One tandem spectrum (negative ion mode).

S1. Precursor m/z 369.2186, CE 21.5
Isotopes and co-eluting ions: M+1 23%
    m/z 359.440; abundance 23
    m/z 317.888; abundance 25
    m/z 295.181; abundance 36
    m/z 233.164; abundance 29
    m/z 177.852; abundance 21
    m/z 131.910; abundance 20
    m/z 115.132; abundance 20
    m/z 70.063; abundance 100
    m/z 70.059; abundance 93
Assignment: Tentative composition C22H29N2O3-. A better scan would help confirm this. Some main peaks are unassigned, so the spectrum may be mixed. Retention time: 38 s.

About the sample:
Sample origin: Solanum lycopersicum
MS platform: Thermo Q Exactive Plus Orbitrap
Study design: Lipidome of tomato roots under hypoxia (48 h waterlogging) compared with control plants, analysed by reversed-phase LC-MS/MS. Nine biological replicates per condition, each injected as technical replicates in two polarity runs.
Run details: extract: isopropanol/chloroform/methanol lipid extraction; material: roots; method: C30 reversed phase, negative mode; strain: Moneymaker; treatment: control (no waterlogging)
Study: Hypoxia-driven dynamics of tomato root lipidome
